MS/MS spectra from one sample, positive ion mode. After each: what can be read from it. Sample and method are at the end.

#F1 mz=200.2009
83.0861 1 C6H11+
88.0762 17 C4H10NO+
100.0762 1 C5H10NO+
102.0918 10 C5H12NO+
116.1072 3 C6H14NO+
130.1227 1 C7H16NO+
200.2009 100 C12H26NO+ (precursor)
Annotation: Likely Dodecanamide, CCCCCCCCCCCC(N)=O or a close isomer (C12H25NO, [M+H]+). Likely class: Fatty Acyls. It comes off at 605 s.
Possible structures for C12H25NO [M+H]+ (probability): Dodecanamide, CCCCCCCCCCCC(N)=O: 0.82; none of these: 0.18

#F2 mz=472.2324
81.0706 21 C6H9+
93.0707 20 C7H9+
95.0860 22 C7H11+
105.0703 18 C8H9+
107.0859 43 C8H11+
109.0652 17 C7H9O+
109.1012 18 C8H13+
111.0808 14 C7H11O+
119.0858 28 C9H11+
121.1016 44 C9H13+
123.0808 15 C8H11O+
131.0857 15 C10H11+
133.1013 23 C10H13+
145.1014 15 C11H13+
149.0961 20 C10H13O+
157.1016 15 C12H13+
159.1172 14 C12H15+
163.1118 14 C11H15O+
165.0910 14 C10H13O2+
173.1329 15 C13H17+
183.1175 14 C14H15+
187.1123 16 C13H15O+
224.0552 19 C10H10NO5+
313.1430 14
318.1861 16 C22H24NO+
327.1588 14
378.2068 20 C24H28NO3+
396.2177 35 C24H30NO4+
404.1840 24 C22H28O7+•
422.1957 28
423.2058 15 C25H29NO5+•
428.2448 15 C25H34NO5+
436.2116 14 C26H30NO5+
440.2067 24 C25H30NO6+
454.2239 14 C26H32NO6+
472.2357 100 C26H34NO7+ (precursor)
Annotation: Tentative composition C26H34NO7+. It comes off at 606 s.

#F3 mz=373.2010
81.0706 10 C6H9+
93.0705 8 C7H9+
95.0862 10 C7H11+
107.0860 8 C8H11+
109.0651 8 C7H9O+
109.1015 14 C8H13+
119.0859 9 C9H11+
133.1016 10 C10H13+
137.0962 59 C9H13O+
157.1014 10 C12H13+
183.1174 8 C14H15+
197.1324 8 C15H17+
207.1178 8 C16H15+
211.1118 8 C15H15O+
211.1478 9
221.1334 12 C17H17+
225.1275 10 C16H17O+
234.9753 100
235.1485 9 C18H19+
239.1070 11 C16H15O2+
239.1427 13
253.1236 11 C17H17O2+
253.1578 14
263.1443 12 C19H19O+
267.1380 11 C18H19O2+
281.1179 11
281.1538 22 C19H21O2+
295.1695 12 C20H23O2+
299.1644 13 C19H23O3+
309.1488 10 C20H21O3+
313.1433 14 C19H21O4+
313.1801 24 C20H25O3+
323.1624 10
341.1382 8
341.1749 24 C21H25O4+
373.2002 34 C22H29O5+ (precursor)
Annotation: The ion is C22H29O5+. It comes off at 607 s.

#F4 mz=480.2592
81.0706 6 C6H9+
86.0971 11
95.0863 6 C7H11+
104.1074 100
105.0705 6 C8H9+
107.0861 7 C8H11+
119.0860 7 C9H11+
121.1016 9 C9H13+
125.0002 7
133.1015 6 C10H13+
145.1013 7 C11H13+
159.1170 6 C12H15+
161.0965 6 C11H13O+
173.0968 6
177.0913 6 C11H13O2+
184.0734 11 C9H12O4+•
187.1122 6 C13H15O+
215.1076 6 C14H15O2+
237.1273 7 C17H17O+
241.1232 6 C16H17O2+
251.1434 7 C18H19O+
293.1540 7
297.1490 8
311.1649 8
321.1485 6
329.1753 5 C20H25O4+
339.1599 8
353.1748 9 C22H25O4+
357.1688 6
371.1848 13
385.2008 6 C23H29O5+
399.1790 11
403.2109 6
413.1907 9
431.2044 15
463.2311 6
Annotation: The ion is C25H38NO8+. A better scan would help confirm this. It comes off at 608 s.

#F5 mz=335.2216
81.0705 32 C6H9+
93.0705 29 C7H9+
95.0859 35 C7H11+
105.0704 28 C8H9+
107.0859 100 C8H11+
119.0859 38 C9H11+
121.1013 34 C9H13+
133.1016 41 C10H13+
145.1012 40 C11H13+
157.1013 38 C12H13+
159.0805 30 C11H11O+
159.1169 42 C12H15+
161.0965 31 C11H13O+
171.1173 43 C13H15+
173.0965 27
173.1327 37 C13H17+
175.1116 30 C12H15O+
183.1166 39 C14H15+
187.1117 42 C13H15O+
187.1475 28
197.1327 40
201.1280 50 C14H17O+
215.1064 41
215.1424 31
225.1276 47
229.1233 32
229.1581 28
243.1376 62
257.1550 48 C17H21O2+
258.1579 32
261.1494 47 C16H21O3+
275.1649 50 C17H23O3+
275.2003 26
303.1595 53
303.1949 28
317.2116 41 C20H29O3+
Annotation: Likely formula C20H30O4 ([M+H]+, ion C20H31O4+). It comes off at 611 s.

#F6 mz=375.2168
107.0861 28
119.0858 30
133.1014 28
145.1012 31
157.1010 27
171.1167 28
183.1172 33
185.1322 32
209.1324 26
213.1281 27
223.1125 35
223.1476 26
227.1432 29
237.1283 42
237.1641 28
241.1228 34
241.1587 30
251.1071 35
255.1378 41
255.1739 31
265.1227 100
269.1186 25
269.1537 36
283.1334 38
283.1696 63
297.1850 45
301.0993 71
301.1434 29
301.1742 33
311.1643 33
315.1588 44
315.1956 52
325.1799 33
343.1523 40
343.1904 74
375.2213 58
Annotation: By mass alone: 145.1012 C11H13+, 133.1014 C10H13+, 119.0858 C9H11+, 107.0861 C8H11+. Formula: undetermined. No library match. It comes off at 612 s.

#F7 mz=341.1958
81.0705 18 C6H9+
93.0703 17 C7H9+
95.0860 20 C7H11+
107.0859 24 C8H11+
109.1015 18 C8H13+
119.0858 33 C9H11+
121.1014 22 C9H13+
123.1171 18 C9H15+
133.1013 35 C10H13+
145.1012 17 C11H13+
147.0808 21 C10H11O+
147.1169 33 C11H15+
151.0753 19 C9H11O2+
157.1008 22 C12H13+
161.0959 21 C11H13O+
161.1324 54 C12H17+
171.1168 27 C13H15+
175.1121 27 C12H15O+
185.1322 21 C14H17+
189.1272 53 C13H17O+
193.1223 17 C12H17O2+
203.1434 26 C14H19O+
213.1268 16
217.1224 44
221.1325 18 C17H17+
221.1538 77 C14H21O2+
231.1380 66 C15H19O2+
249.1484 46 C15H21O3+
259.1329 27 C16H19O3+
263.1656 31 C16H23O3+
267.1365 19
277.1443 24 C16H21O4+
281.1522 18
281.1764 100 C16H25O4+
296.2955 19
309.1728 64
Annotation: Tentative composition C18H29O6+. It comes off at 613 s.

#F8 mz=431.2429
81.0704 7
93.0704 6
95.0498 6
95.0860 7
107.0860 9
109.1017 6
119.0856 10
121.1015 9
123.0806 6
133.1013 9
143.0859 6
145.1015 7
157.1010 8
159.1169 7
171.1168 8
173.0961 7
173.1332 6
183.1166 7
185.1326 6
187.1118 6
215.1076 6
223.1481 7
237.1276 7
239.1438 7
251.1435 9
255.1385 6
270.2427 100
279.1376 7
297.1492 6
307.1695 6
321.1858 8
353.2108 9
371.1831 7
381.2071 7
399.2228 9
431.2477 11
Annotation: Tentative composition C25H35O6+. Some main peaks are unassigned, so the spectrum may be mixed. It comes off at 614 s.

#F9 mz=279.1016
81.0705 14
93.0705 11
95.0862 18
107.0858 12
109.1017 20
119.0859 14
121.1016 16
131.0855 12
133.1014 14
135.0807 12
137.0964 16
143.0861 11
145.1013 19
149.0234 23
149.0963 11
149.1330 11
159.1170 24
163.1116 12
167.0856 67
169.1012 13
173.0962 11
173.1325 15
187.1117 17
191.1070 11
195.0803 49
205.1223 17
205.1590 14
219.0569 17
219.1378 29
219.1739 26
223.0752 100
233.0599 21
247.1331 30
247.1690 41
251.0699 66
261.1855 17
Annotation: Precursor loses C2H6O to 233.0599. By mass alone: 169.1012 C13H13+, 143.0861 C11H11+, 137.0964 C9H13O+, 131.0855 C10H11+, 121.1016 C9H13+, 119.0859 C9H11+, 109.1017 C8H13+, 107.0858 C8H11+, 95.0862 C7H11+, 93.0705 C7H9+, 81.0705 C6H9+. Formula: undetermined. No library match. It comes off at 615 s.

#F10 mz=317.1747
95.0861 18 C7H11+
107.0857 16 C8H11+
109.1016 14 C8H13+
119.0859 14 C9H11+
133.1017 17 C10H13+
145.1015 16 C11H13+
151.0759 18 C9H11O2+
157.1016 21 C12H13+
159.1173 18 C12H15+
169.1009 19 C13H13+
171.1168 19 C13H15+
181.1013 14 C14H13+
183.1170 29 C14H15+
187.1122 15 C13H15O+
197.1329 44 C15H17+
203.1076 14 C13H15O2+
211.0949 46
211.1158 19
211.1480 20 C16H19+
212.1002 100
221.1337 14 C17H17+
225.1275 38 C16H17O+
229.1233 15 C15H17O2+
229.1595 14 C16H21O+
239.1424 29
243.1378 42 C16H19O2+
249.1281 17 C18H17O+
257.1538 78 C17H21O2+
257.1884 18
267.1377 15
271.2057 18
285.1489 47 C18H21O3+
285.1848 21
299.1641 23 C19H23O3+
299.2004 26
317.1747 72 C19H25O4+ (precursor)
Annotation: The ion is C19H25O4+. It comes off at 618 s.

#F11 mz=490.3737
86.0970 4 C5H12N+
104.1075 89 C5H14NO+
132.1021 17 C6H14NO2+
426.1400 4
490.3736 100 C26H52NO7+ (precursor)
Annotation: Likely LDGCC 16:0, CCCCCCCCCCCCCCCC(=O)OCC(O)COC(OCC[N+](C)(C)C)C(=O)[O-] or a close isomer (C26H51NO7, [M+H]+). It comes off at 619 s.
Possible structures for C26H51NO7 [M+H]+ (probability): LDGCC 16:0, CCCCCCCCCCCCCCCC(=O)OCC(O)COC(OCC[N+](C)(C)C)C(=O)[O-]: 0.83; none of these: 0.17

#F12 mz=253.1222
81.0706 17 C6H9+
91.0550 11 C7H7+
93.0704 12 C7H9+
95.0861 21 C7H11+
105.0704 10 C8H9+
107.0859 12 C8H11+
109.1016 15
119.0858 21 C9H11+
121.1017 20 C9H13+
133.1011 29 C10H13+
135.1168 12
147.0807 10 C10H11O+
147.1170 19
151.0757 12 C9H11O2+
161.0966 15 C11H13O+
161.1330 16
169.1009 10 C13H13+
175.0755 14 C11H11O2+
175.1487 16
183.1183 12 C14H15+
189.1647 13
193.1015 20 C15H13+
195.1174 12 C15H15+
207.1173 13 C16H15+
209.1329 10 C16H17+
211.1116 14 C15H15O+
217.1227 9
217.1599 10
221.0975 25 C16H13O+
221.1533 10
223.1125 16 C16H15O+
225.1282 11 C16H17O+
225.1649 11
235.1114 10
235.1304 43
253.1224 100 C17H17O2+ (precursor)
Annotation: The ion is C17H17O2+. It comes off at 620 s.

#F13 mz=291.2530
81.0705 5 C6H9+
85.1018 24 C6H13+
89.0603 100
95.0861 9 C7H11+
107.0708 5 C4H11O3+
107.0860 6 C8H11+
109.1016 5 C8H13+
119.0861 6 C9H11+
133.0861 18
133.1015 6 C10H13+
135.0808 7
143.0861 5
145.1017 6
147.1170 5 C11H15+
149.0964 6
151.0966 30 C6H15O4+
157.1011 9
159.1168 7
161.0962 7
171.1168 9
173.1326 5
175.1119 16
175.1488 5 C13H19+
185.1330 5
193.1226 5
199.1121 5
213.1645 5
215.1437 5
217.1229 6
217.1593 5
231.1385 12
231.1750 10
233.1540 22
259.1339 8
259.1693 13
273.1853 10
Annotation: Likely formula C16H34O4 ([M+H]+, ion C16H35O4+). It comes off at 622 s.
Possible structures for C16H34O4 [M+H]+ (probability): 2-[2-(2-decoxyethoxy)ethoxy]ethanol, CCCCCCCCCCOCCOCCOCCO: 0.38; none of these: 0.62

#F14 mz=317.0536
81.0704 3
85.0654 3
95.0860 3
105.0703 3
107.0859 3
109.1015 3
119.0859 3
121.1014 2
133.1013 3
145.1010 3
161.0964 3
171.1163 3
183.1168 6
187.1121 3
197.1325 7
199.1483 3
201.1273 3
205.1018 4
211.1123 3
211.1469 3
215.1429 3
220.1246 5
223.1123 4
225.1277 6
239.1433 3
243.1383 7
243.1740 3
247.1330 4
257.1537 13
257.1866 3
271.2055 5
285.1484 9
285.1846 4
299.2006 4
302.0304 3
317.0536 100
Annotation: By mass alone: 109.1015 C8H13+, 107.0859 C8H11+, 105.0703 C8H9+, 95.0860 C7H11+, 85.0654 C5H9O+, 81.0704 C6H9+. Formula: undetermined. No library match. It comes off at 622 s.

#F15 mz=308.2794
85.1018 18 C6H13+
89.0603 100
107.0707 8 C4H11O3+
133.0859 31
147.1179 4 C11H15+
151.0966 87 C6H15O4+
259.1339 5
276.1631 5
291.2522 19
Annotation: Tentatively 2-[2-(2-decoxyethoxy)ethoxy]ethanol, CCCCCCCCCCOCCOCCOCCO or a related isomer (C16H34O4, [M+NH4]+). Likely class: Organooxygen compounds. It comes off at 622 s.
Possible structures for C16H34O4 [M+NH4]+ (probability): 2-[2-(2-decoxyethoxy)ethoxy]ethanol, CCCCCCCCCCOCCOCCOCCO: 0.55; 2-[2-[2-(8-methylnonoxy)ethoxy]ethoxy]ethanol, CC(C)CCCCCCCOCCOCCOCCO: 0.11; none of these: 0.34

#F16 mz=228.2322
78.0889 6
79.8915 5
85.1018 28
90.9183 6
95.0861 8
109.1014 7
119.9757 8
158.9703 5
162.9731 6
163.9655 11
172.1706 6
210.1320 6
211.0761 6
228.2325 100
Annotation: Likely formula C14H29NO ([M+H]+, ion C14H30NO+). It comes off at 623 s.

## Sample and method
Source given for the study: environmental samples
MS platform: Q Exactive
Preparation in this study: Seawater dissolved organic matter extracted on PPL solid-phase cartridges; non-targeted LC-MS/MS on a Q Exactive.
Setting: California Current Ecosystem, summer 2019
Extract: PPL solid-phase extraction
Material: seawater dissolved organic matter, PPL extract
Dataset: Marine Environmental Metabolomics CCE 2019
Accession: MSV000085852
